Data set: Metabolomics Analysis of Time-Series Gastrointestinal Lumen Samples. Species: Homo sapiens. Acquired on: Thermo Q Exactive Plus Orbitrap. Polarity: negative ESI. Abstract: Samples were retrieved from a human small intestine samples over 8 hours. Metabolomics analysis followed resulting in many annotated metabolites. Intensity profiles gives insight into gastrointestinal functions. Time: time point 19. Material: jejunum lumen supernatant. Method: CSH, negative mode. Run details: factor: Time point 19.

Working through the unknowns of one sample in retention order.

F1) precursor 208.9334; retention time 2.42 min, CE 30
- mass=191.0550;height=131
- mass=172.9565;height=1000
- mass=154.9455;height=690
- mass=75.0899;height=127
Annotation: C7H4Cl3O-; most likely C7H5Cl3O as [M-H]-. No structure assigned. Estimated probability 0.80.
Peaks: 172.9565 C7H3Cl2O- loss of HCl

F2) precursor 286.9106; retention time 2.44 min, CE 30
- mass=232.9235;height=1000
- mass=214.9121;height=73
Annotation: Reads as metal adduct ion. Estimated probability 0.62.

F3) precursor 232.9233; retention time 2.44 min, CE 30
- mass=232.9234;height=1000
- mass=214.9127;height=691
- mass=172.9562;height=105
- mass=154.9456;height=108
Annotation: Reads as inorganic or metal-containing ion. This scan alone may not settle the call. Estimated probability 0.78.

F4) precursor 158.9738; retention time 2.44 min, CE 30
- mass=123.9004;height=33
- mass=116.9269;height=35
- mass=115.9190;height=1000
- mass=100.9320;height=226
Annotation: Reads as inorganic or metal-containing ion. Estimated probability 0.80.

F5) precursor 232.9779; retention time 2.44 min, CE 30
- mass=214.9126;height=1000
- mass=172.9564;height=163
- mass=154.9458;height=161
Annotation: Reads as inorganic or metal-containing ion. Estimated probability 0.80. The spectrum may be mixed.

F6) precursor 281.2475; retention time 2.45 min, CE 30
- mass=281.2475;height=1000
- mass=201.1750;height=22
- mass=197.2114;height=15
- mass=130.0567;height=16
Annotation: Best ion formula, uncertain: C18H33O2-. This scan alone may not settle the call.

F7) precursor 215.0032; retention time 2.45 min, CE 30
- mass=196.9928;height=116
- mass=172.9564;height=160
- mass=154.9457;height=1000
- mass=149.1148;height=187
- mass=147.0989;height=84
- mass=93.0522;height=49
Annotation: Ranked ion formulas (unconfirmed): C10H9Cl2O- (score 0.16, explains 56%). The spectrum may be mixed.

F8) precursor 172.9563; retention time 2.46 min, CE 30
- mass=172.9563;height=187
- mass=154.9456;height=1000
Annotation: Best ion formula, uncertain: C7H3Cl2O-. May be an in-source fragment. Estimated probability 0.86.

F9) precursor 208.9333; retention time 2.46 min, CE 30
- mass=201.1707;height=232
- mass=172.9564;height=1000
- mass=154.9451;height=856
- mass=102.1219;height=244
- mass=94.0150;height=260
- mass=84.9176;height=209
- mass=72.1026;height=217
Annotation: Ion formula C7H4Cl3O-; adduct and structure open. This scan alone may not settle the call.

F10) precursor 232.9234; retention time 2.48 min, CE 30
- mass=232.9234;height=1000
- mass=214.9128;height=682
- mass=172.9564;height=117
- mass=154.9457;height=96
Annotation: Reads as inorganic or metal-containing ion. Estimated probability 0.80.

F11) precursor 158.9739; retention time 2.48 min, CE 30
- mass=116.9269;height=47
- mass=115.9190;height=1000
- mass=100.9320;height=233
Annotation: Reads as inorganic or metal-containing ion. Estimated probability 0.80.

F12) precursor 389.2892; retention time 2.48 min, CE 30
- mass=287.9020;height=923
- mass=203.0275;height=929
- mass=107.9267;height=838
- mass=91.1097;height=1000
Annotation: Best ion formula, uncertain: C21H41O6-. This scan alone may not settle the call. Some main peaks are unassigned, so the spectrum may be mixed.

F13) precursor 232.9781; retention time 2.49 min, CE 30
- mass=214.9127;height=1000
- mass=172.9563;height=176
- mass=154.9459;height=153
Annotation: Reads as inorganic or metal-containing ion. Estimated probability 0.80. The spectrum may be mixed.

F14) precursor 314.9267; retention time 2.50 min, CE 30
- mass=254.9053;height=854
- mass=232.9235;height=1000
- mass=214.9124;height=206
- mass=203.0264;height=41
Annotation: Reads as inorganic or metal-containing ion. Estimated probability 0.80.

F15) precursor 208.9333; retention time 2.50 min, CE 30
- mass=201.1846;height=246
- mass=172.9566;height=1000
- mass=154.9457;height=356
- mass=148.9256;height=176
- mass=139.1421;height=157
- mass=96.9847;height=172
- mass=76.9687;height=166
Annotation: C7H4Cl3O-; most likely C7H5Cl3O as [M-H]-. No structure assigned. This scan alone may not settle the call. Estimated probability 0.74.
Peaks: 96.9847 C5H2Cl- loss of C2H2Cl2O; 172.9566 C7H3Cl2O- loss of HCl

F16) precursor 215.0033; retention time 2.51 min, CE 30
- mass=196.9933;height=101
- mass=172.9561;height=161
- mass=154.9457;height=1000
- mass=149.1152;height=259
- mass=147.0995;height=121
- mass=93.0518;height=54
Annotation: Ranked ion formulas (unconfirmed): C10H9Cl2O- (score 0.34, explains 51%); C9H9ClO2P- (score 0.12, explains 55%). The spectrum may be mixed.

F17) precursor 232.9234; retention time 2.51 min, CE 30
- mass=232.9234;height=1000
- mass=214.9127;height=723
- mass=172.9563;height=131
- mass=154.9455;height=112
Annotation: Reads as inorganic or metal-containing ion. Estimated probability 0.80.

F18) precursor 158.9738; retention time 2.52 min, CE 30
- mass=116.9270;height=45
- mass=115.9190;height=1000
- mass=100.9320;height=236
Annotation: Reads as inorganic or metal-containing ion. Estimated probability 0.80.

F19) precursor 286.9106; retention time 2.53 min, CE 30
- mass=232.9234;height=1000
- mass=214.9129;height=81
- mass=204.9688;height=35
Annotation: Reads as metal adduct ion. Estimated probability 0.62.

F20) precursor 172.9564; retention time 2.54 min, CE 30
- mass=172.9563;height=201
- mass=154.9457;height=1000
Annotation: Best ion formula, uncertain: C7H3Cl2O-. May be an in-source fragment. Estimated probability 0.79.

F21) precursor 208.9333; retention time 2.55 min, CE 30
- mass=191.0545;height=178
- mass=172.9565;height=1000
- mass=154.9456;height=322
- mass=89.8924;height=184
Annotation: C7H4Cl3O-; most likely C7H5Cl3O as [M-H]-. No structure assigned. Estimated probability 0.80.
Peaks: 172.9565 C7H3Cl2O- loss of HCl

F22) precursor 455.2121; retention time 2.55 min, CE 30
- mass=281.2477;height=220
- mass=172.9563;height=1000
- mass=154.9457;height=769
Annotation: Ranked ion formulas (unconfirmed): C23H37O5P2- (score 0.17, explains 89%).

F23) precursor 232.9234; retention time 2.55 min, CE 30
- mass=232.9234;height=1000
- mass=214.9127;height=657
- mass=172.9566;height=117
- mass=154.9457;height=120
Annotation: Reads as inorganic or metal-containing ion. Estimated probability 0.80.

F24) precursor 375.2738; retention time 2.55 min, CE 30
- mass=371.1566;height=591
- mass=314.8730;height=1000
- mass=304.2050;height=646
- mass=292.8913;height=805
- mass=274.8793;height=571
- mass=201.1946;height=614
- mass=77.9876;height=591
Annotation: Best ion formula, uncertain: C20H39O6-. This scan alone may not settle the call. Some main peaks are unassigned, so the spectrum may be mixed.

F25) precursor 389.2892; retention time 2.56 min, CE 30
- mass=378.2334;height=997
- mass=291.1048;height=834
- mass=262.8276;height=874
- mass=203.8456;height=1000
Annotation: Best ion formula, uncertain: C21H41O6-. This scan alone may not settle the call. Some main peaks are unassigned, so the spectrum may be mixed.

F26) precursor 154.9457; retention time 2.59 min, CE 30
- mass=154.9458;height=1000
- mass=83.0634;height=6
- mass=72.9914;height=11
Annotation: Best ion formula, uncertain: C7HCl2-. May be an in-source fragment.

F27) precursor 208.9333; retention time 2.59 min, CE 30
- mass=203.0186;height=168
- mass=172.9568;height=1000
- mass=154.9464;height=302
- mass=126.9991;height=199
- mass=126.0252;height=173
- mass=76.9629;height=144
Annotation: Ion formula C7H4Cl3O-; adduct and structure open. This scan alone may not settle the call. Estimated probability 0.95.
Peaks: 172.9568 C7H3Cl2O- loss of HCl

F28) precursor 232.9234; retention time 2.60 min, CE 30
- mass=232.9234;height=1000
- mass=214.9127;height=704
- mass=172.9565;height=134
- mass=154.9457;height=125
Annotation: Reads as inorganic or metal-containing ion. Estimated probability 0.80.

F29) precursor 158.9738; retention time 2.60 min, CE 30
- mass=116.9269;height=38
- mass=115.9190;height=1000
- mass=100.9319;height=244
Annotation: Reads as inorganic or metal-containing ion. Estimated probability 0.80.
